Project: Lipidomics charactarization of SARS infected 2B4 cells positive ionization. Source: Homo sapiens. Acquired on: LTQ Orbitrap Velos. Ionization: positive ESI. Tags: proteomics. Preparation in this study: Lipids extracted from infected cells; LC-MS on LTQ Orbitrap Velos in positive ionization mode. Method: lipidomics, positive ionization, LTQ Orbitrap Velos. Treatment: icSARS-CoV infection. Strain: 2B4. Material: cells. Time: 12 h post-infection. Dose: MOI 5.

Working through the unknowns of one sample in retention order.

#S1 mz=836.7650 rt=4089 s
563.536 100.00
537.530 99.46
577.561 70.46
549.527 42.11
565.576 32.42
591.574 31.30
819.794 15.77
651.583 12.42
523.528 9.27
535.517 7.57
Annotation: Best ion formula, uncertain: C52H102NO6+.

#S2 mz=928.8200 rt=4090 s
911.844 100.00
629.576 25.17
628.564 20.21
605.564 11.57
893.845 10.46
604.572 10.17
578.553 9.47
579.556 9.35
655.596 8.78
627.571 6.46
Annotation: Best ion formula, uncertain: C59H108NO6+. What was isolated is the M+2 isotope of that ion.

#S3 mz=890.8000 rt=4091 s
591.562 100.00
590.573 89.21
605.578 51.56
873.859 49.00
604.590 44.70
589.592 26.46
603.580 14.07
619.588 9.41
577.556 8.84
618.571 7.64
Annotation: Best ion formula, uncertain: C56H106NO6+. What was isolated is the M+2 isotope of that ion.

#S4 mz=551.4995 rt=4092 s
239.198 100.00 [C15H27O2+]
495.282 79.13
123.080 9.92 [C8H11O+]
221.186 9.60
137.055 7.64
267.239 6.33
211.118 6.06
151.053 4.55
Annotation: Composition C35H67O4+; not identified further. Class: Glycerolipids. A better scan would help confirm this. Confidence 0.98.

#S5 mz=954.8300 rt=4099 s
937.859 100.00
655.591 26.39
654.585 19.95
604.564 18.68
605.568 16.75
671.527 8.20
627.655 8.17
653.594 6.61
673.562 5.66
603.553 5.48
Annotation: Best ion formula, uncertain: C61H110NO6+. What was isolated is the M+2 isotope of that ion.

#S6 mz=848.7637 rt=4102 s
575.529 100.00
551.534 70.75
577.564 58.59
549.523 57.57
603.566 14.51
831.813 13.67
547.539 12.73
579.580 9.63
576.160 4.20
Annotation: Best ion formula, uncertain: C53H102NO6+.

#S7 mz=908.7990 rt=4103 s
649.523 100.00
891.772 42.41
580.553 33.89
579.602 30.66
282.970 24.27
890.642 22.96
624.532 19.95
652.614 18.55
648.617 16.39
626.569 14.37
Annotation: Best ion formula, uncertain: C59H106NO5+. A better scan would help confirm this.

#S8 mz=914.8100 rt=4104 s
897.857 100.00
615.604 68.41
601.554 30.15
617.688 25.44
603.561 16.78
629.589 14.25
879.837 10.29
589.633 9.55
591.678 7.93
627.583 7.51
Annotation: Best ion formula, uncertain: C58H108NO6+.

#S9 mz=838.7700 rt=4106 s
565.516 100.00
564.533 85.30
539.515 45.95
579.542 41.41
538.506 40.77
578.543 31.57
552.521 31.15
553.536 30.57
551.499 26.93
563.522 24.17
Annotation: Best ion formula, uncertain: C52H102NO6+. What was isolated is the M+2 isotope of that ion.

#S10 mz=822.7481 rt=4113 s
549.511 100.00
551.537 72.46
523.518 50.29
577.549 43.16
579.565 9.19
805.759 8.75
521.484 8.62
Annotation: Composition C51H100NO6+; not identified further.

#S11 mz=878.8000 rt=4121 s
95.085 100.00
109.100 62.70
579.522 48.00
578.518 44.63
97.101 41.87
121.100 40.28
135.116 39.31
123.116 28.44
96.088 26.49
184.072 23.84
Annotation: Best ion formula, uncertain: C55H106NO6+.

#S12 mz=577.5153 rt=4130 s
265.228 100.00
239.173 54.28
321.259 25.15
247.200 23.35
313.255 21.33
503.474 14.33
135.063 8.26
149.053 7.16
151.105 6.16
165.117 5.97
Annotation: Composition C37H69O4+; not identified further. A better scan would help confirm this.

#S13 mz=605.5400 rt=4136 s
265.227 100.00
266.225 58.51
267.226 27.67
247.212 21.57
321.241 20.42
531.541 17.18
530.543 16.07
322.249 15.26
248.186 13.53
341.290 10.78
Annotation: Neutral losses: C2H2O3 to 531.541.

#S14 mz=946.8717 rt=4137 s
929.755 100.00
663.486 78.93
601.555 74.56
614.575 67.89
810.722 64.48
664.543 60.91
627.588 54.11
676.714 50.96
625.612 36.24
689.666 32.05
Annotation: Best ion formula, uncertain: C60H116NO6+.

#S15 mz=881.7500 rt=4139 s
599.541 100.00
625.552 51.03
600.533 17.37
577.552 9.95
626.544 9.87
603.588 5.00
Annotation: Composition C55H102NaO6+; not identified further. A better scan would help confirm this.

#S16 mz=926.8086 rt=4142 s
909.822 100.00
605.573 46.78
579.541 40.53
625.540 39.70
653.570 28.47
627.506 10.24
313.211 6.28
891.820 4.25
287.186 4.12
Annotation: Best ion formula, uncertain: C59H108NO6+. A better scan would help confirm this.

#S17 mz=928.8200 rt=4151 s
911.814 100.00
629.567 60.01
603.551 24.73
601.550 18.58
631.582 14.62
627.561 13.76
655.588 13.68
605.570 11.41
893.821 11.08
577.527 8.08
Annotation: Best ion formula, uncertain: C59H108NO6+. What was isolated is the M+2 isotope of that ion.

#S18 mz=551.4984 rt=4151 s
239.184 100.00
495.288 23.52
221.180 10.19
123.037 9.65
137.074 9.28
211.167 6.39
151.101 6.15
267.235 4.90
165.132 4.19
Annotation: Composition C35H67O4+; not identified further. A better scan would help confirm this.

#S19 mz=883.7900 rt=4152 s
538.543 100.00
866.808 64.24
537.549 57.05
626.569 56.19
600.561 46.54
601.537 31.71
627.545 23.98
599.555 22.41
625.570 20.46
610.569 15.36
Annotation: Best ion formula, uncertain: C57H104NO5+. What was isolated is the M+1 isotope of that ion.

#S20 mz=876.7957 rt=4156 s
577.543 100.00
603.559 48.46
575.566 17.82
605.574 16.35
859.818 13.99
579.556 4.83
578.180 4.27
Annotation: Composition C55H106NO6+; not identified further. A better scan would help confirm this.

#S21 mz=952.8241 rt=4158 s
605.600 100.00 [C44H77+]
935.872 65.38
651.573 25.39
653.604 21.08 [C41H81O5+]
579.561 8.21
313.216 5.59
633.633 5.27
679.656 4.41 [C44H87O4+]
631.555 4.24
917.856 4.05
Annotation: Best ion formula, uncertain: C61H110NO6+.

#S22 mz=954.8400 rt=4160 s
937.841 100.00 [C61H111NO5+•]
655.603 37.06
577.542 15.72
603.562 13.56
681.619 13.43
631.577 10.60
627.577 9.55
919.869 9.50
606.591 7.53
607.601 6.90
Annotation: Composition C61H112NO6+; not identified further. Class: Glycerolipids. A better scan would help confirm this. Confidence 0.97.

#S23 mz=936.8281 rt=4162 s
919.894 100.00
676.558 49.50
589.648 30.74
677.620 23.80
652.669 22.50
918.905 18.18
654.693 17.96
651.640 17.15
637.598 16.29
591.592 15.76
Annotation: Best ion formula, uncertain: C61H110NO5+. Another ion of the same compound would help confirm this.

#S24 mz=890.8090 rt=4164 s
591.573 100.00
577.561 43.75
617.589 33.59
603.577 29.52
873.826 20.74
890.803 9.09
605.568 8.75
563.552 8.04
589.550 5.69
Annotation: Best ion formula, uncertain: C56H108NO6+. A better scan would help confirm this.

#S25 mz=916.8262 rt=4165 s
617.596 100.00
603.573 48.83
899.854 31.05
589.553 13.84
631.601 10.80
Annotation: Best ion formula, uncertain: C58H110NO6+.

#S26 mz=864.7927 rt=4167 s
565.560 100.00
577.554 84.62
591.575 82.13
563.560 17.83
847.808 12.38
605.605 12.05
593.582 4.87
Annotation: Best ion formula, uncertain: C54H106NO6+.

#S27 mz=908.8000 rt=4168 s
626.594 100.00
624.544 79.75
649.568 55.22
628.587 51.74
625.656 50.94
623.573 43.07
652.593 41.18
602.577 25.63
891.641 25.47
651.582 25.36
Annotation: Best ion formula, uncertain: C59H106NO5+. Another ion of the same compound would help confirm this.

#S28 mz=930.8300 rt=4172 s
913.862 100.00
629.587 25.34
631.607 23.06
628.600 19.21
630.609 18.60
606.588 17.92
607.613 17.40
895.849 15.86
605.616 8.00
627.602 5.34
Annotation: Best ion formula, uncertain: C59H110NO6+. What was isolated is the M+2 isotope of that ion.

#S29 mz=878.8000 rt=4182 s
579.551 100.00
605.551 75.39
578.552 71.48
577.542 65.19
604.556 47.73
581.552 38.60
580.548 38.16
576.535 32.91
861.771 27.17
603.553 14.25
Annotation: Composition C55H106NO6+; not identified further. What was isolated is the M+2 isotope of that ion.

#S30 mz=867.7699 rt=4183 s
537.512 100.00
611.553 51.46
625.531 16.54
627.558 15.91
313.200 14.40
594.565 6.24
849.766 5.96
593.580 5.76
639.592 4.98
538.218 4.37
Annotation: Best ion formula, uncertain: C57H103O5+. A better scan would help confirm this. Some main peaks are unassigned, so the spectrum may be mixed.
